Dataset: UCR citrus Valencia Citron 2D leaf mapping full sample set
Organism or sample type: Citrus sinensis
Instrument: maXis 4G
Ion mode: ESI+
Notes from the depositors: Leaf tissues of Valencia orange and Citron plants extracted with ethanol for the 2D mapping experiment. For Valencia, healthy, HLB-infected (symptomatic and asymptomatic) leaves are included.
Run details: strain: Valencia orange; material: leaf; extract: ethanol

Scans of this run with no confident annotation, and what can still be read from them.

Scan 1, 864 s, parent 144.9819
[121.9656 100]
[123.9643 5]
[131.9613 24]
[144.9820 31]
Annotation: Reads as inorganic or metal-containing ion. (p = 0.80)

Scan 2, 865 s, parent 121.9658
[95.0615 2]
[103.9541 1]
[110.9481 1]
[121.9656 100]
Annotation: Reads as inorganic or metal-containing ion. A better scan would help confirm this. (p = 0.76)

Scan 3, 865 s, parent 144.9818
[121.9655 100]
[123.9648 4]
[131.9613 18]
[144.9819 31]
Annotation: Reads as inorganic or metal-containing ion. (p = 0.80)

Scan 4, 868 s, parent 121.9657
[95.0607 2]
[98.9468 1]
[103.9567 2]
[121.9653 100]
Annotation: Reads as inorganic or metal-containing ion. A better scan would help confirm this. (p = 0.77)

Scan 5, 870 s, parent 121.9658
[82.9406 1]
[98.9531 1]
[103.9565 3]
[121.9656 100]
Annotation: Reads as inorganic or metal-containing ion. A better scan would help confirm this. (p = 0.76)

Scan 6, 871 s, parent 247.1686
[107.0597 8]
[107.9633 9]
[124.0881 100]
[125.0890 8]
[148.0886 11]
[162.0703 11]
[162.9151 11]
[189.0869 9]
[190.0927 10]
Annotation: Tentative composition C12H19N6+. A better scan would help confirm this.

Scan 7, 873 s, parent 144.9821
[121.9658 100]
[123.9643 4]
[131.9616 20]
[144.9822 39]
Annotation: Reads as inorganic or metal-containing ion. (p = 0.80)

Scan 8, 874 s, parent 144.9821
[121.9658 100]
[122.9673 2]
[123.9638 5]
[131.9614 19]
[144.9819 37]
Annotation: Reads as inorganic or metal-containing ion. (p = 0.80)

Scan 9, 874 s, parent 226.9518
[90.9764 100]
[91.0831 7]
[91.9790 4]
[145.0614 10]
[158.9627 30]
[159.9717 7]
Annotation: Reads as salt cluster ion (C3HO4F3Na3+). (p = 0.97)

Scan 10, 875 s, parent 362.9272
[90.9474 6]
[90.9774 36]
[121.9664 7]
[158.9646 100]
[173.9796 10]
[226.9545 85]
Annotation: Reads as inorganic or metal-containing ion. (p = 0.80)

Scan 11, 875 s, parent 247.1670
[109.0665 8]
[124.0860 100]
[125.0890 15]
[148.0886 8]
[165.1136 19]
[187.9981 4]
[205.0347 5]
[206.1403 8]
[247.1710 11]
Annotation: Composition C12H19N6+; not identified further. A better scan would help confirm this. (p = 0.96).
Fragment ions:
- 124.0860 C6H10N3+
- 165.1136 C8H13N4+ loss of C4H6N2
- 206.1403 C10H16N5+ loss of C2H3N

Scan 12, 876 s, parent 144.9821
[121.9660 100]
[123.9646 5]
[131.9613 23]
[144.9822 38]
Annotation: Reads as inorganic or metal-containing ion. (p = 0.80)

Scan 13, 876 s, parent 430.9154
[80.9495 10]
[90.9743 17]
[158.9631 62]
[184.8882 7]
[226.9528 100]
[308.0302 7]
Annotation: Reads as inorganic or metal-containing ion. (p = 0.80)

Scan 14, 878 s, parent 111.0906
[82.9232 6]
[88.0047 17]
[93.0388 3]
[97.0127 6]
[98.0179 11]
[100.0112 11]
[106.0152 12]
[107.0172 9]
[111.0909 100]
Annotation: Tentative composition C6H11N2+. A better scan would help confirm this.

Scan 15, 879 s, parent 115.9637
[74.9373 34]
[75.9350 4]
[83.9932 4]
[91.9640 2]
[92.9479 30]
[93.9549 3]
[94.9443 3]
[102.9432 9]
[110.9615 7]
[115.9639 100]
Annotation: Reads as inorganic or metal-containing ion. (p = 0.80)

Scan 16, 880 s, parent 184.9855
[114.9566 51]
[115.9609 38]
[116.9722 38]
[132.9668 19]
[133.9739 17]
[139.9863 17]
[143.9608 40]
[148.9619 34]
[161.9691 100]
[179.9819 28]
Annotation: Reads as inorganic or metal-containing ion. (p = 0.80)

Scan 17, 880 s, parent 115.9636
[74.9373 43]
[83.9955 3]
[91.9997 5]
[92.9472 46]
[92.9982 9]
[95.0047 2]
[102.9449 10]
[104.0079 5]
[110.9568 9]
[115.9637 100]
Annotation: Reads as inorganic or metal-containing ion. A better scan would help confirm this. (p = 0.78)

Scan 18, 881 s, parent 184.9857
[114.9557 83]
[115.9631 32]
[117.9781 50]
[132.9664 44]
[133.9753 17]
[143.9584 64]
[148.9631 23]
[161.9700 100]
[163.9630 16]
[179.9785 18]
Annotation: Reads as inorganic or metal-containing ion. (p = 0.80)

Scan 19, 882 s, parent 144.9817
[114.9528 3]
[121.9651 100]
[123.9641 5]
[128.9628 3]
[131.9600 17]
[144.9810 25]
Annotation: Reads as inorganic or metal-containing ion. (p = 0.80)

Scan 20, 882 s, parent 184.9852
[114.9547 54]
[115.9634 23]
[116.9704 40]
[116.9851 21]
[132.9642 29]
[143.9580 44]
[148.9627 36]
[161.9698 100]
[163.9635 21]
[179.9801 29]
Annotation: Reads as inorganic or metal-containing ion. A better scan would help confirm this. (p = 0.78)

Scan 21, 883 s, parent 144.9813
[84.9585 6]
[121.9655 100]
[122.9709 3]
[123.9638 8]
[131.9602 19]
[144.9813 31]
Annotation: Reads as inorganic or metal-containing ion. (p = 0.80)

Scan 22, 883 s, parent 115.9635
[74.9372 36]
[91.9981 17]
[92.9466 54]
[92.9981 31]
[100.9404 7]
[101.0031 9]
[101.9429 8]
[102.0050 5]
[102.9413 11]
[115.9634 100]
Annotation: Reads as inorganic or metal-containing ion. A better scan would help confirm this. (p = 0.77)

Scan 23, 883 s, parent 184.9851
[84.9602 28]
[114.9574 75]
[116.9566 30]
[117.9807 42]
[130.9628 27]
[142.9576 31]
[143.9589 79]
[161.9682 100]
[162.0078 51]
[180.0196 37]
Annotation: Reads as inorganic or metal-containing ion. A better scan would help confirm this. (p = 0.78)

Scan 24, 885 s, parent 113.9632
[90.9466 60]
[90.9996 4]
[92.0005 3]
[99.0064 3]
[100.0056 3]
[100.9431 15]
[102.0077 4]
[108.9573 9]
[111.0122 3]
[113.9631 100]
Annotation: Reads as inorganic or metal-containing ion. (p = 0.80)

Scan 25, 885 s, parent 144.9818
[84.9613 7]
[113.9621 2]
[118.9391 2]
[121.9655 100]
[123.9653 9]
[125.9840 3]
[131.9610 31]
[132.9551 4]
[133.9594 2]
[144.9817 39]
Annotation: Reads as inorganic or metal-containing ion. (p = 0.80)

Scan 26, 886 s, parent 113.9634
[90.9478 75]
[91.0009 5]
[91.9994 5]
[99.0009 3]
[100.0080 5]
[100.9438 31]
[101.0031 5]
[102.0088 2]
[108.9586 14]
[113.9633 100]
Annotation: Reads as inorganic or metal-containing ion. (p = 0.80)

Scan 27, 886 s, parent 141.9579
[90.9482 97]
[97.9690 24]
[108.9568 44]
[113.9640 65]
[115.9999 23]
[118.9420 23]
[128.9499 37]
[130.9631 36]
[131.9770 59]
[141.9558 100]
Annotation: Reads as inorganic or metal-containing ion. (p = 0.80)

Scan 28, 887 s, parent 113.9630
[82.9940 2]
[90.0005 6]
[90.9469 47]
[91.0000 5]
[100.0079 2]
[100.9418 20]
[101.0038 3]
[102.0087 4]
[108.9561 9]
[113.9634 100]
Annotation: Reads as inorganic or metal-containing ion. (p = 0.80)

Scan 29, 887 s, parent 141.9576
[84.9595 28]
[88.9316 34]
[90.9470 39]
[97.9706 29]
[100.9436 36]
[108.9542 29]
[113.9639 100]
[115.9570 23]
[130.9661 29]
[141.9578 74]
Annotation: Reads as inorganic or metal-containing ion. A better scan would help confirm this. (p = 0.78)

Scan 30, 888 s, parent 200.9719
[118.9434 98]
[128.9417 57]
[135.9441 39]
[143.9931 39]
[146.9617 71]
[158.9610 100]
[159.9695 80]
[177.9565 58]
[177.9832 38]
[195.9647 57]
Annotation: Tentative composition C9H3ClNaO2+. A better scan would help confirm this. Some main peaks are unassigned, so the spectrum may be mixed.

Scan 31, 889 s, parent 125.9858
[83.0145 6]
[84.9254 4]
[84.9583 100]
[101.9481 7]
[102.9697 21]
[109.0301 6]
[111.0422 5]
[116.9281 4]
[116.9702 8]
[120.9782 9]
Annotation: Reads as calcium adduct ion (CaC3H4NO2+). (p = 0.65)

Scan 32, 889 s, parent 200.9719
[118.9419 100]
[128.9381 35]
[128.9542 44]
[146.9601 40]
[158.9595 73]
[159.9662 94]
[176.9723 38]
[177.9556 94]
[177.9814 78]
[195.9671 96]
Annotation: Tentative composition C9H3ClNaO2+. A better scan would help confirm this. Some main peaks are unassigned, so the spectrum may be mixed.

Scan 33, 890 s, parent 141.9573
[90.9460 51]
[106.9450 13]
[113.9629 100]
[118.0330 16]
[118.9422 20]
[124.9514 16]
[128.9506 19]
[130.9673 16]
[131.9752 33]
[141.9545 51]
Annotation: Reads as inorganic or metal-containing ion. (p = 0.80)

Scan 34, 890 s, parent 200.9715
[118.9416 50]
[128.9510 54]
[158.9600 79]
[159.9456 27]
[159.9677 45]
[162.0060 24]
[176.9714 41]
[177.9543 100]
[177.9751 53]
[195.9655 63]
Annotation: Reads as inorganic or metal-containing ion. (p = 0.80)
